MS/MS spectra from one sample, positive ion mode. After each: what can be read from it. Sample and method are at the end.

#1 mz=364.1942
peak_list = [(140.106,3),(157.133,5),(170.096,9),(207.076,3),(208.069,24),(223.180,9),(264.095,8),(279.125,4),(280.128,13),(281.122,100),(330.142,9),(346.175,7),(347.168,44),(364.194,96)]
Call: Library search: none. No confident formula. Mass differences fit NH3 to 347.168. Small ions: 170.096 C12H12N+. tR 340 s.

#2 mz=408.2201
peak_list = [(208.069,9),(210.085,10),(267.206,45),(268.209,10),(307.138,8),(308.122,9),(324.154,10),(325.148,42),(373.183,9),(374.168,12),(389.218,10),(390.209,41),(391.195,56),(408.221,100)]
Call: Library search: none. No confident formula. Mass differences fit NH3 to 391.195, H2O to 390.209. tR 341 s.

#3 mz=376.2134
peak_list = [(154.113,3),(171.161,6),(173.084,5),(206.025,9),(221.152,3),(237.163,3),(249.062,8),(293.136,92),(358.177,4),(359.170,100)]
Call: Best ion formula, uncertain: C21H31ClN3O+. A better scan would help confirm this. Much of the strong signal is not assigned to this ion. tR 345 s.

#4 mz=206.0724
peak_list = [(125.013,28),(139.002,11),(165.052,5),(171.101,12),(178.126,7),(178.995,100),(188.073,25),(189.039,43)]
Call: Composition C12H13ClN+; not identified further. A better scan would help confirm this. Much of the strong signal is not assigned to this ion. tR 347 s.

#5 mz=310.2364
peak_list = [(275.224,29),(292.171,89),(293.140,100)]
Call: Composition C18H32NO3+; not identified further. A better scan would help confirm this. Much of the strong signal is not assigned to this ion. tR 349 s.

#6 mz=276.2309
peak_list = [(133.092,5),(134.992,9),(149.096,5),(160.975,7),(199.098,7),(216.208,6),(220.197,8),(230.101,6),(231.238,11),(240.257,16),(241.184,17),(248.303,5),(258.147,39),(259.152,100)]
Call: Composition C18H30NO+; not identified further. A better scan would help confirm this. Much of the strong signal is not assigned to this ion. tR 358 s.

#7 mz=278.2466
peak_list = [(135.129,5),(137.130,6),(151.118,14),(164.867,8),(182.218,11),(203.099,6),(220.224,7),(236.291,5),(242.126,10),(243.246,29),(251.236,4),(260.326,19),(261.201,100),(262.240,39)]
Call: Composition C18H32NO+; not identified further. A better scan would help confirm this. Much of the strong signal is not assigned to this ion. tR 359 s.

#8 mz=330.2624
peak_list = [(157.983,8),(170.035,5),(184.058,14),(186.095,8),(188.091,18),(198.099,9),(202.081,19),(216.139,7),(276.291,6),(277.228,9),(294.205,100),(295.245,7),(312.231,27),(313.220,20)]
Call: Best ion formula, uncertain: C18H36NO4+. Much of the strong signal is not assigned to this ion. tR 370 s.

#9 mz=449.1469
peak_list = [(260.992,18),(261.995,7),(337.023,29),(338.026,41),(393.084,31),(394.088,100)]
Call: Best ion formula, uncertain: C19H31O8P2+. A better scan would help confirm this. Much of the strong signal is not assigned to this ion. tR 372 s.

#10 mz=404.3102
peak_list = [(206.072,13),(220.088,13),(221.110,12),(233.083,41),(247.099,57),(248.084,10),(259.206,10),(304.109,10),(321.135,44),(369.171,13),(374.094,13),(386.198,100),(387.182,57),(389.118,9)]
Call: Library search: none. No confident formula. tR 375 s.

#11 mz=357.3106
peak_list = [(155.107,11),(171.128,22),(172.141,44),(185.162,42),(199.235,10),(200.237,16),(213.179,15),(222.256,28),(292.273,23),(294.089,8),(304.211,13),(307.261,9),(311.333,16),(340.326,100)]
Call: Best ion formula, uncertain: C20H41N2O3+. A better scan would help confirm this. Much of the strong signal is not assigned to this ion. tR 377 s.

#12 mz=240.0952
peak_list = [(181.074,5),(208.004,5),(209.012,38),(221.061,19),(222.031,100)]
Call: Best ion formula, uncertain: C13H17ClNO+. The selected precursor is its M+2 isotope peak. tR 379 s.

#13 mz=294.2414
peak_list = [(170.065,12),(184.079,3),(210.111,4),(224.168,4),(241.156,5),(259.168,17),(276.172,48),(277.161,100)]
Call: Best ion formula, uncertain: C18H32NO2+. A better scan would help confirm this. Much of the strong signal is not assigned to this ion. tR 381 s.

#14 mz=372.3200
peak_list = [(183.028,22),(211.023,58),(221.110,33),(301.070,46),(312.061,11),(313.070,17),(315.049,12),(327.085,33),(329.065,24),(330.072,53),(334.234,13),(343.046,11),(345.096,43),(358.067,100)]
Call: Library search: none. No confident formula. tR 386 s.

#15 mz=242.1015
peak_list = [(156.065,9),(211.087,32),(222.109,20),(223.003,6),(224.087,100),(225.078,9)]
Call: Best ion formula, uncertain: C11H16NO5+. A better scan would help confirm this. tR 391 s.

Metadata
Species: Mus musculus
Instrument: LTQ Orbitrap Velos
Run details: treatment: wild-type West Nile virus; strain: C57BL/6J; time: 4 days; material: brain cortex; extract: MPLEx chloroform/methanol, lipid phase; method: LC-MS/MS lipidomics, positive mode, C18 150 mm
Dataset: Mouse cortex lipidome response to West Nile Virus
